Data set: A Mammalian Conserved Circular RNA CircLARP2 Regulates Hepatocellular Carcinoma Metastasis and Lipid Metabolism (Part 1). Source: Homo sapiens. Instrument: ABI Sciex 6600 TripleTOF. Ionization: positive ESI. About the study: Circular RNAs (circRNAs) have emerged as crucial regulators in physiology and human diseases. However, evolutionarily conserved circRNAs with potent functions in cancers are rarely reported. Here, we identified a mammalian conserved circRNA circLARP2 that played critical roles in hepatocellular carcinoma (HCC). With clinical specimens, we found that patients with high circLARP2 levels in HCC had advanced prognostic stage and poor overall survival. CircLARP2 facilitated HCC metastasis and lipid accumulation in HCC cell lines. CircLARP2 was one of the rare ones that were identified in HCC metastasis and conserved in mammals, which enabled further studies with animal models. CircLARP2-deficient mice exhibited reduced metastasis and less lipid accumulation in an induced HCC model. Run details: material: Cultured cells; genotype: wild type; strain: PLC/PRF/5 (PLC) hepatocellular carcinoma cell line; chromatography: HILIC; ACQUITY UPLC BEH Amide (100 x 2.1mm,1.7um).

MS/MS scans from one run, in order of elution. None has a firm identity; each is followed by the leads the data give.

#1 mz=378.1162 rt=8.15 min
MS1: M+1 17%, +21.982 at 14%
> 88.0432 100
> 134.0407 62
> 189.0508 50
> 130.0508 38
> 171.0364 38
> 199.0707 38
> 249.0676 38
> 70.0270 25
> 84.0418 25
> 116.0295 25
Formula: undetermined. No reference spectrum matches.

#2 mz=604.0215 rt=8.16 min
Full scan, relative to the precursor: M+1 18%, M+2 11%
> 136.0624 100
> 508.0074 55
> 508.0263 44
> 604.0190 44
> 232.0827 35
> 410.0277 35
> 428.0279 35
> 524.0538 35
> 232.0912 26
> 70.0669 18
Precursor loses HPO3 to 524.0538. Best ion formula, uncertain: C15H22N2NaO18P2+. The selected precursor is its M+1 isotope peak.

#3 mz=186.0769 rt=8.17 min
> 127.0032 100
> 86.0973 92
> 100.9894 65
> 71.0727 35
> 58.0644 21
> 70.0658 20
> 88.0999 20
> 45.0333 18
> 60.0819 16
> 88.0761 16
Precursor loses C3H9N to 127.0032. Low-mass fragments fit 127.0032 C5H3O4+, 70.0658 C4H8N+, 60.0819 C3H10N+, 58.0644 C3H8N+, 45.0333 C2H5O+. Formula: undetermined. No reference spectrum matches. The spectrum may be mixed.

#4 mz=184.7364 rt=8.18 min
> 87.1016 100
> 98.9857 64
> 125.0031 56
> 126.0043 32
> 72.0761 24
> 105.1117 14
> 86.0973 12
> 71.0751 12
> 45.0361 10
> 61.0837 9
Formula: undetermined. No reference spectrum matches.

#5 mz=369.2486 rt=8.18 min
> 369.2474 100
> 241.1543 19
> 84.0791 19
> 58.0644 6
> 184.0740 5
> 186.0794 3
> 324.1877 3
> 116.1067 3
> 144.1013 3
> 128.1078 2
Best ion formula, uncertain: C18H33N4O4+. A better scan would help confirm this.

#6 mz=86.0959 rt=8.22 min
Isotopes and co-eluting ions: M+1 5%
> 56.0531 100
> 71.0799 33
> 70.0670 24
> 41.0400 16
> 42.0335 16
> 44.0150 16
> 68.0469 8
Ion formula C5H12N+; adduct and structure open. A better scan would help confirm this. Some main peaks are unassigned, so the spectrum may be mixed.

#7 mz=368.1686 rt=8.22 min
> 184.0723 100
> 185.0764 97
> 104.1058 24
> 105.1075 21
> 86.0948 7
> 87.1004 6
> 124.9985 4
Low-mass fragments fit 104.1058 C5H14NO+, 86.0948 C5H12N+. Formula: undetermined. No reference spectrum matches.

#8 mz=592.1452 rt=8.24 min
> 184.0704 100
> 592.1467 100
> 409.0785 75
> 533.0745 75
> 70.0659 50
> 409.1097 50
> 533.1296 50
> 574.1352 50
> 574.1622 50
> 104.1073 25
Precursor loses H2O to 574.1352, C3H9N to 533.0745. Low-mass fragments fit 104.1073 C5H14NO+, 70.0659 C4H8N+. Formula candidates: C18H30N3O19+ 0.10. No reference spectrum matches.

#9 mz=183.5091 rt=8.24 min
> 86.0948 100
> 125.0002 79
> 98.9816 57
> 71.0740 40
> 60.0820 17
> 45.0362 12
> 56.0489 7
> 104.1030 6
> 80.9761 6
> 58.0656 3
Formula: undetermined. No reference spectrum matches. The spectrum may be mixed.

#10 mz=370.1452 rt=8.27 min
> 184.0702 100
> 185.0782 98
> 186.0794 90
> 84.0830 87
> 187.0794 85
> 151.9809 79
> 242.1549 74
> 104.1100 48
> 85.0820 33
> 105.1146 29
Low-mass fragments fit 105.1146 C3H13N4+. Formula: undetermined. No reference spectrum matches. The spectrum may be mixed.

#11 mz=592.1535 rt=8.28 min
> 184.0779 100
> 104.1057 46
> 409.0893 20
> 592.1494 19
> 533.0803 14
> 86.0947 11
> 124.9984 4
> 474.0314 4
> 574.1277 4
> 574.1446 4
Low-mass fragments fit 104.1057 C5H14NO+. Formula: undetermined. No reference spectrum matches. The spectrum may be mixed.

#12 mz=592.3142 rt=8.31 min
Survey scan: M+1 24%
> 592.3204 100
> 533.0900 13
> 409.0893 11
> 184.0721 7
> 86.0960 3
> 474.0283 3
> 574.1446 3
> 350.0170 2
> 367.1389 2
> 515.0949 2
Low-mass fragments fit 86.0960 C5H12N+. Formula: undetermined. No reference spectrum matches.

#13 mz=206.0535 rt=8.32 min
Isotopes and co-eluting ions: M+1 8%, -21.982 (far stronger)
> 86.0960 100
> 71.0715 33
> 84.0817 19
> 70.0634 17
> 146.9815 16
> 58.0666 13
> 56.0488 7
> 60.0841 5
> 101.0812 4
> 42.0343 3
Tentatively Phosphocholine, C[N+](C)(C)CCOP(=O)([O-])O (C5H14NO4P, [M+Na]+). Likely class: Organic phosphoric acids and derivatives.
Possible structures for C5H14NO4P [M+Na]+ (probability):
Phosphocholine, C[N+](C)(C)CCOP(=O)([O-])O: 0.60
something else: 0.40

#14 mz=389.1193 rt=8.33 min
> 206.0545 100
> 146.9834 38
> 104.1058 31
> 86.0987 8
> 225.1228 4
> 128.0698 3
Tentatively Phosphocholine, C[N+](C)(C)CCOP(=O)([O-])O (C5H14NO4P, [2M+Na]+). Likely class: Organic phosphoric acids and derivatives. This ion alone may not settle the call.

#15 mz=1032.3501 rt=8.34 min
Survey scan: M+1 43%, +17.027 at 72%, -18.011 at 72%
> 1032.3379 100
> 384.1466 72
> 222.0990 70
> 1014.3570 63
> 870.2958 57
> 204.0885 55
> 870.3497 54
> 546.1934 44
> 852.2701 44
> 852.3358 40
Precursor loses C6H10O5 to 870.2958. Best ion formula, uncertain: C38H66NO31+. A better scan would help confirm this.
